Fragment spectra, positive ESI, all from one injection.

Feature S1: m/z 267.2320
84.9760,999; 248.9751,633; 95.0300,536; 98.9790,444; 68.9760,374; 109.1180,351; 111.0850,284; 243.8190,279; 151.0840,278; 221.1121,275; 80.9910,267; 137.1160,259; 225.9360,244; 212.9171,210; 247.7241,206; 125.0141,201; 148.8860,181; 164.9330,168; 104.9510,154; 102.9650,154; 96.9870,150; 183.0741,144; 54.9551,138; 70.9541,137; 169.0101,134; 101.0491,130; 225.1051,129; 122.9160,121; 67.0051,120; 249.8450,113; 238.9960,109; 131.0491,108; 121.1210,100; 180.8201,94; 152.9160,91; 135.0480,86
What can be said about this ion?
Ion formula probably C17H31O2+. Much of the strong signal is not assigned to this ion. Retention 3440 s.

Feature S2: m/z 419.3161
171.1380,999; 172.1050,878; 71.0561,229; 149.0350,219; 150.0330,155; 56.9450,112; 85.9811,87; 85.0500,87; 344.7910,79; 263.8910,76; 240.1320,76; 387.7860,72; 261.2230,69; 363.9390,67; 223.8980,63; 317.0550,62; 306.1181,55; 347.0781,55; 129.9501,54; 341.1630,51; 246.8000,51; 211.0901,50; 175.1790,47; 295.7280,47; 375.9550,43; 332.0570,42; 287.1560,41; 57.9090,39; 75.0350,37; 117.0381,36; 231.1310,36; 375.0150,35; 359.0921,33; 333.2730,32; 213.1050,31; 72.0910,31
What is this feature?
Ion formula probably C26H43O4+. Much of the strong signal is not assigned to this ion. Retention 3440 s.

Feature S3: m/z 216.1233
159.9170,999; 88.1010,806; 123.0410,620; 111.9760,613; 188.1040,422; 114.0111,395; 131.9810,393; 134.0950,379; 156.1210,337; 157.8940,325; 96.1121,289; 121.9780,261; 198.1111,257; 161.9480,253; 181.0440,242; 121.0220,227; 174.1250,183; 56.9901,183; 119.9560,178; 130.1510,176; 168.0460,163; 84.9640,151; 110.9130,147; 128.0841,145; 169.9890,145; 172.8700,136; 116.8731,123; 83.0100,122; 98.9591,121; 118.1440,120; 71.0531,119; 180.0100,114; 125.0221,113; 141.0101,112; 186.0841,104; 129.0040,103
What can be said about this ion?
Ion formula probably C10H18NO4+. Retention 3440 s.

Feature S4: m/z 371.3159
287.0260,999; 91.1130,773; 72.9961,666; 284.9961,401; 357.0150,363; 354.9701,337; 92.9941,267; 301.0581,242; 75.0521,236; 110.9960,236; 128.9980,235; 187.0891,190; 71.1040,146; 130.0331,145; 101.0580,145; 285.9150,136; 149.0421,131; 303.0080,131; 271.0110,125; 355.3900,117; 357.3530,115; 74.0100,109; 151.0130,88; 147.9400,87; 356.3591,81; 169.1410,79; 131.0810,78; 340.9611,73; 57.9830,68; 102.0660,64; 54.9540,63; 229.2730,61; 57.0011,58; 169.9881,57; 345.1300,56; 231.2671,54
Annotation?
Formula: undetermined. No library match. Retention 3440 s.

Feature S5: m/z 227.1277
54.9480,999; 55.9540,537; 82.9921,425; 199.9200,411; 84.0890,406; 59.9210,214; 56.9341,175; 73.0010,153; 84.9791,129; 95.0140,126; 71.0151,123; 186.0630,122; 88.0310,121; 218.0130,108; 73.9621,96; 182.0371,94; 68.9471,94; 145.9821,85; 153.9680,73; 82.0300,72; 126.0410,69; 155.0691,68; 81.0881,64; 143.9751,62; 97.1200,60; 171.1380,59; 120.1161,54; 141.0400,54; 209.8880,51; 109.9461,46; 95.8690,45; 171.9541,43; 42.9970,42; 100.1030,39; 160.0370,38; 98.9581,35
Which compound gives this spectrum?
The ion is C12H19O4+. This scan alone may not settle the call. Much of the strong signal is not assigned to this ion. Retention 3441 s.

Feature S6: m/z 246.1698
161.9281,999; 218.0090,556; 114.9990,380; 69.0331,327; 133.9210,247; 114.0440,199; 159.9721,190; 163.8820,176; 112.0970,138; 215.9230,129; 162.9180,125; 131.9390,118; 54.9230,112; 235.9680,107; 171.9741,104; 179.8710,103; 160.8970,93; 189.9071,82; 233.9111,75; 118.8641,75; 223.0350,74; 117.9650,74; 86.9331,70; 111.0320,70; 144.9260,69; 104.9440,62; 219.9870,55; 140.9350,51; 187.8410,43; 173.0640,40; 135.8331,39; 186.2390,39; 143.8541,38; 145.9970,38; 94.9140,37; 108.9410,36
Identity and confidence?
Ion formula probably C12H24NO4+. Much of the strong signal is not assigned to this ion. Retention 3441 s.

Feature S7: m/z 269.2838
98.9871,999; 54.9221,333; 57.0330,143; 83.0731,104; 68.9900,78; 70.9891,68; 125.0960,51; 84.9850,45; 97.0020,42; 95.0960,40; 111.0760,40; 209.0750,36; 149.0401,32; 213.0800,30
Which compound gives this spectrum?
Formula: undetermined. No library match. Retention 3441 s.

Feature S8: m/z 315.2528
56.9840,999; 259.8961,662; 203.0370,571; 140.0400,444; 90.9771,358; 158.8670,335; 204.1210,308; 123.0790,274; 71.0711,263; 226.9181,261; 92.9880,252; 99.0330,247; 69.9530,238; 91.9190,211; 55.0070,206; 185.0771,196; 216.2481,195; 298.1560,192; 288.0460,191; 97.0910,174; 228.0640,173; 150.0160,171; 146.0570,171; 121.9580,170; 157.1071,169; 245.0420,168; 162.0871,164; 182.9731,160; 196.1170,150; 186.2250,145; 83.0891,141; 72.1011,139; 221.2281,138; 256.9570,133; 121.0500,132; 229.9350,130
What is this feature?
Ion formula probably C18H35O4+. Much of the strong signal is not assigned to this ion. Retention 3441 s.

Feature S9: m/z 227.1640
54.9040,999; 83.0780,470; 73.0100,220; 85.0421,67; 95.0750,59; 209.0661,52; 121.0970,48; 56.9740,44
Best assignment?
The ion is C13H23O3+. This scan alone may not settle the call. Much of the strong signal is not assigned to this ion. Retention 3441 s.

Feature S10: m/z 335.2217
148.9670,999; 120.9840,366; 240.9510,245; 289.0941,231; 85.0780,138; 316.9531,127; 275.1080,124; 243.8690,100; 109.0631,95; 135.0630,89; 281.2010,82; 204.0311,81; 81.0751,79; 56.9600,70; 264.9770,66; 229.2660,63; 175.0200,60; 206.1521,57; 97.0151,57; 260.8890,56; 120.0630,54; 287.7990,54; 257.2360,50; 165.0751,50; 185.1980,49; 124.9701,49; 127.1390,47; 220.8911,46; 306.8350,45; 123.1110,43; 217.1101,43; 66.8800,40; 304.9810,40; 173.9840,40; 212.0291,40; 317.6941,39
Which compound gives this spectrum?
Ion formula probably C20H31O4+. Retention 3441 s.

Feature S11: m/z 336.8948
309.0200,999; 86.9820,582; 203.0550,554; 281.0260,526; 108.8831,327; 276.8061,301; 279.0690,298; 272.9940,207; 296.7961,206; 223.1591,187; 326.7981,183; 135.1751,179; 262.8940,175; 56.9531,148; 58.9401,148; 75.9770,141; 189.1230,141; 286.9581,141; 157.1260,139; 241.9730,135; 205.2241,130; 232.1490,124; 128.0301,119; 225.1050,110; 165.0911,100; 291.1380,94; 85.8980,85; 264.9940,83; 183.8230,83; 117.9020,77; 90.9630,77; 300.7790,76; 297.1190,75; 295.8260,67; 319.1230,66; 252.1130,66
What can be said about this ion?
Mass differences fit C2H2O3 to 262.8940. Formula: undetermined. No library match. Retention 3441 s.

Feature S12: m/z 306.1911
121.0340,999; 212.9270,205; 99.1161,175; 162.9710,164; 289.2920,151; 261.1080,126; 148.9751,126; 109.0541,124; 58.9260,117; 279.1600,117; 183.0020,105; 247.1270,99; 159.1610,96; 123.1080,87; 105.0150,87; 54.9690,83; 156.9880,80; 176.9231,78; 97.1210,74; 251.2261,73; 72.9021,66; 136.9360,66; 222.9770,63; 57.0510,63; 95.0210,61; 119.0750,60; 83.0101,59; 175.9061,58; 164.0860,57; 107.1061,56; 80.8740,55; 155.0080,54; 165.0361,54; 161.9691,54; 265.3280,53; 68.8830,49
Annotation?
Ion formula probably C14H28NO6+. This scan alone may not settle the call. Much of the strong signal is not assigned to this ion. Retention 3441 s.

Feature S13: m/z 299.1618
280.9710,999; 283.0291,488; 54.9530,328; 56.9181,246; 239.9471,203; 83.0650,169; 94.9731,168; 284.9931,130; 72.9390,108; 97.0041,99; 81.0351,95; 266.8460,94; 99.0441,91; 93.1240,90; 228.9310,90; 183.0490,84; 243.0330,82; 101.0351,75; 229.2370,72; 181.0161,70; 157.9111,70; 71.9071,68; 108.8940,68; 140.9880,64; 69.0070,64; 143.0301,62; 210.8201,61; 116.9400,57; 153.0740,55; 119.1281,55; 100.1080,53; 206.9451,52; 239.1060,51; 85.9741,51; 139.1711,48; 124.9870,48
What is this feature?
Ion formula probably C17H24NaO3+. Another ion of the same compound would help confirm this. Retention 3442 s.

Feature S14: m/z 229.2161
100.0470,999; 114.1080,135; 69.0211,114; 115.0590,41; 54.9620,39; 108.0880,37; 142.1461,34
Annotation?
Ion formula probably C14H29O2+. Much of the strong signal is not assigned to this ion. Retention 3442 s.

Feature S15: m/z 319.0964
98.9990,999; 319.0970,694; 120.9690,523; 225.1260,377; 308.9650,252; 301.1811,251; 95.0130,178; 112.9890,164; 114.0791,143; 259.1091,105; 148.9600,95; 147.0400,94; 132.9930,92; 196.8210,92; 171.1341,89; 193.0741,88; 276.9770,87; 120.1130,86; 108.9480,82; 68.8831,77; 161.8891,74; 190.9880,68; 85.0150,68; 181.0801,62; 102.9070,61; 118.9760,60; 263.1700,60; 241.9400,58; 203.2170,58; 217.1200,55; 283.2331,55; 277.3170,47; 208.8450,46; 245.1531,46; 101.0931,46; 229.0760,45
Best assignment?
Formula: undetermined. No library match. Retention 3442 s.

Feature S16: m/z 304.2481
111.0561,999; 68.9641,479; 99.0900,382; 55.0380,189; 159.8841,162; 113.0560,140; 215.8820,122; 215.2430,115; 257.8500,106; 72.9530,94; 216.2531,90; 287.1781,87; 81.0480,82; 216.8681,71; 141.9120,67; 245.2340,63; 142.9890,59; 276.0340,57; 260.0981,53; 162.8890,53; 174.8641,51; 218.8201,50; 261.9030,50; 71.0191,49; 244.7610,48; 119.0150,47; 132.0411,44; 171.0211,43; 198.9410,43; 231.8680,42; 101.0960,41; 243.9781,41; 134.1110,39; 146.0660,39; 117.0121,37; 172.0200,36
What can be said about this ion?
Ion formula probably C16H34NO4+. Another ion of the same compound would help confirm this. Much of the strong signal is not assigned to this ion. Retention 3442 s.

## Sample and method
Species: Homo sapiens
Acquired on: Orbitrap Eclipse
Method: MS/MS in quadrupole linear ion trap
Material: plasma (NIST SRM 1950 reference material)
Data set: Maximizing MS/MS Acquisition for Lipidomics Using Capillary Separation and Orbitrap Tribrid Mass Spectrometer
